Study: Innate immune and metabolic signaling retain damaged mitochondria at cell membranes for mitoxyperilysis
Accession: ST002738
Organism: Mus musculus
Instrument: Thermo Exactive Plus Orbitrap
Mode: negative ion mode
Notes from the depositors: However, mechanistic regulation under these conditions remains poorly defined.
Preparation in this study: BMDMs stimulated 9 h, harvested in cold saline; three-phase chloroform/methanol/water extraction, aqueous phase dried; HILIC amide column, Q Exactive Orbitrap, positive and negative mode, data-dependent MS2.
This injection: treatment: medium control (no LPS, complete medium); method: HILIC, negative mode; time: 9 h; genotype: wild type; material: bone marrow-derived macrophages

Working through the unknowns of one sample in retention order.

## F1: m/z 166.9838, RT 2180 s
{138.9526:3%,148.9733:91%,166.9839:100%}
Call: Reads as iron adduct ion (FeC3H11O2S-). This scan alone may not settle the call. (p = 0.80)

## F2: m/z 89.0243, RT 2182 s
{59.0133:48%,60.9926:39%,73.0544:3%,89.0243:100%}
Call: Likely formula C3H6O3 ([M-H]-, ion C3H5O3-). (p = 0.78).
Ranked candidates for C3H6O3 [M-H]-: 0.32 Methoxyacetic acid, COCC(=O)O; 0.08 2-(hydroxymethyl)oxiran-2-ol, OCC1(O)CO1; 0.08 oxetane-2,2-diol, OC1(O)CCO1; 0.52 none of these
Assigned peaks: 59.0133: C2H3O2- (loss of CH2O); 60.9926: CHO3- (loss of C2H4); 89.0243: precursor

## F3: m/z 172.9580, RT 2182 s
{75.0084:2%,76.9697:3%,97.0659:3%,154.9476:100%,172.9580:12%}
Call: Reads as inorganic or metal-containing ion. (p = 0.80)

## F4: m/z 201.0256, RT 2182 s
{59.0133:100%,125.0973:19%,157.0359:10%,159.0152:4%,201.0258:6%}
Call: Candidate ion formulas, none certain: C5H13O4S2- 0.08.

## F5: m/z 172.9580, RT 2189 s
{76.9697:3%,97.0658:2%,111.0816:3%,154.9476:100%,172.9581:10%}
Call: Reads as inorganic or metal-containing ion. (p = 0.80)

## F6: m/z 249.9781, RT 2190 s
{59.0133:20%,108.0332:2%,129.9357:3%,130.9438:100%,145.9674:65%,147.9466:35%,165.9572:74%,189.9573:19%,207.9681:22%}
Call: Reads as inorganic or metal-containing ion. (p = 0.80)

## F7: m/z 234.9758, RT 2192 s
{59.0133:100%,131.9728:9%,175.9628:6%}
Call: By mass alone: 59.0133 C2H3O2-. Candidate ion formulas, none certain: C6H4ClN2O6- 0.20.

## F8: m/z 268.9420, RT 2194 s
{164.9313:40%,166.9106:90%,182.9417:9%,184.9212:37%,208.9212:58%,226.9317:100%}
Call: Reads as inorganic or metal-containing ion. (p = 0.80)

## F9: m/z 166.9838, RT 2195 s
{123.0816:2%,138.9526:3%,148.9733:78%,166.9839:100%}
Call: Reads as iron adduct ion (FeC3H11O2S-). This scan alone may not settle the call. (p = 0.80)

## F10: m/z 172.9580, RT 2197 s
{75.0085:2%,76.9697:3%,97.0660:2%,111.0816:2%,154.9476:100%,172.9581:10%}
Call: Reads as inorganic or metal-containing ion. (p = 0.80)

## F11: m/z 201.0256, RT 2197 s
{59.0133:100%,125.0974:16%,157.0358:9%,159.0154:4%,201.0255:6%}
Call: Candidate ion formulas, none certain: C5H13O4S2- 0.08.

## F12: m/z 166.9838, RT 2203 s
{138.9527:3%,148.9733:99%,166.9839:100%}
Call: Reads as inorganic or metal-containing ion. (p = 0.65)

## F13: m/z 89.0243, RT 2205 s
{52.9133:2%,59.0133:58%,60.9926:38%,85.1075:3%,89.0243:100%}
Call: Likely formula C3H6O3 ([M-H]-, ion C3H5O3-). (p = 0.84).
Ranked candidates for C3H6O3 [M-H]-: 0.13 2-methyloxirane-2,3-diol, CC1(O)OC1O; 0.10 Methoxyacetic acid, COCC(=O)O; 0.09 oxetane-2,2-diol, OC1(O)CCO1; 0.68 none of these
Assigned peaks: 59.0133: C2H3O2- (loss of CH2O); 60.9926: CHO3- (loss of C2H4); 89.0243: precursor

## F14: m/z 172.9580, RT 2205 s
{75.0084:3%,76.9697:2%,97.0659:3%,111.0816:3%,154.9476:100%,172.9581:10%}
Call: Reads as inorganic or metal-containing ion. (p = 0.80)

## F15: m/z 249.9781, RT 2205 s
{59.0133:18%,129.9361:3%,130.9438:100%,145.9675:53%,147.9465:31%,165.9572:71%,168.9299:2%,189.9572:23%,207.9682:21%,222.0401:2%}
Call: Reads as inorganic or metal-containing ion. (p = 0.80)

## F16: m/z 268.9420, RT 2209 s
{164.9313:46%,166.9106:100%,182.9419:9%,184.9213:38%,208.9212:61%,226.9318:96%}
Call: Reads as inorganic or metal-containing ion. (p = 0.80)

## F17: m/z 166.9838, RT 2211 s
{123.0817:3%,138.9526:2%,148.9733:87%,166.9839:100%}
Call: Reads as iron adduct ion (FeC3H11O2S-). This scan alone may not settle the call. (p = 0.80)

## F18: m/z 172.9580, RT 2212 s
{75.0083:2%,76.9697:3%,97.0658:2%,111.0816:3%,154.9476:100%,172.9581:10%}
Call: Reads as inorganic or metal-containing ion. (p = 0.80)

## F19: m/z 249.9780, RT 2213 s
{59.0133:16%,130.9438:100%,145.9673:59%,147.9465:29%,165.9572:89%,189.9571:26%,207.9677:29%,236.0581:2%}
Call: Reads as inorganic or metal-containing ion. (p = 0.80)

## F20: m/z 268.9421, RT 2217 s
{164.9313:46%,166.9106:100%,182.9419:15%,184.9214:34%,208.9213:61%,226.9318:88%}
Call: Reads as inorganic or metal-containing ion. (p = 0.80)

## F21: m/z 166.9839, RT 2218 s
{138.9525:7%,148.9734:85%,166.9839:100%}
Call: Reads as inorganic or metal-containing ion. (p = 0.65)

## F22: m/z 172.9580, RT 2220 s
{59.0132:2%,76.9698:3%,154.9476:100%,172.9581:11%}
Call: Reads as inorganic or metal-containing ion. (p = 0.80)

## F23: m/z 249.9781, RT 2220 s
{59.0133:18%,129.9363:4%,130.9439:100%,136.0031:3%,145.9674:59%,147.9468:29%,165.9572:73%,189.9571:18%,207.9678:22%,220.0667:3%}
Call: Reads as inorganic or metal-containing ion. (p = 0.80)

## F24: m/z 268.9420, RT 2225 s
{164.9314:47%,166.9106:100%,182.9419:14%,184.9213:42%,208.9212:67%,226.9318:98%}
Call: Reads as inorganic or metal-containing ion. (p = 0.80)

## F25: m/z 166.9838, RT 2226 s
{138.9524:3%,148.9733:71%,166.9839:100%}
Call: Reads as iron adduct ion (FeC3H11O2S-). This scan alone may not settle the call. (p = 0.80)

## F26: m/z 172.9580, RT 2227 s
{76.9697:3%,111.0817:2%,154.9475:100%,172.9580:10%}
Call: Reads as inorganic or metal-containing ion. (p = 0.80)

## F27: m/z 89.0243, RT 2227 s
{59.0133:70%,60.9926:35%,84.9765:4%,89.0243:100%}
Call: Likely formula C3H6O3 ([M-H]-, ion C3H5O3-). (p = 0.81).
Ranked candidates for C3H6O3 [M-H]-: 0.13 2-methyloxirane-2,3-diol, CC1(O)OC1O; 0.08 Methoxyacetic acid, COCC(=O)O; 0.08 oxetane-2,2-diol, OC1(O)CCO1; 0.08 Glyceraldehyde, O=CC(O)CO; 0.63 none of these
Assigned peaks: 59.0133: C2H3O2- (loss of CH2O); 60.9926: CHO3- (loss of C2H4); 89.0243: precursor

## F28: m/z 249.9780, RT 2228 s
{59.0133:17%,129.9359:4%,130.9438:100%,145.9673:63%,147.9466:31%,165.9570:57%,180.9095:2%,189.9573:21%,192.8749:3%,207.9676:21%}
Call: Reads as inorganic or metal-containing ion. (p = 0.80)

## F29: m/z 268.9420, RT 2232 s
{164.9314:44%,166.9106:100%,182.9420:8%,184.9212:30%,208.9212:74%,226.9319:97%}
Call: Reads as inorganic or metal-containing ion. (p = 0.80)

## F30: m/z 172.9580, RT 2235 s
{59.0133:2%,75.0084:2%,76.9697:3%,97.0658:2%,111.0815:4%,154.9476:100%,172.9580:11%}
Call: Reads as inorganic or metal-containing ion. (p = 0.80)

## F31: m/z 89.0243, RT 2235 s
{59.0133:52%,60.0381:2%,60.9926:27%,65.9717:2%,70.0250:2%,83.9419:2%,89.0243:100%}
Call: Ion formula probably C3H5O3-. (p = 0.52).
Assigned peaks: 59.0133: C2H3O2- (loss of CH2O); 60.9926: CHO3- (loss of C2H4); 89.0243: precursor

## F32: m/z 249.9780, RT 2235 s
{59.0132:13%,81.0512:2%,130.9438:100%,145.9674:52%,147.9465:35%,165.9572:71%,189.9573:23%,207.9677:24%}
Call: Reads as inorganic or metal-containing ion. (p = 0.80)

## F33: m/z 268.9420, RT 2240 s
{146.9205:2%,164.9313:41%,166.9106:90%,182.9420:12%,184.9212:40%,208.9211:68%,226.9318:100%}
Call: Reads as inorganic or metal-containing ion. (p = 0.80)

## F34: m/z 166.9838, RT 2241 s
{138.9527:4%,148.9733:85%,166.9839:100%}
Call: Reads as iron adduct ion (FeC3H11O2S-). This scan alone may not settle the call. (p = 0.80)
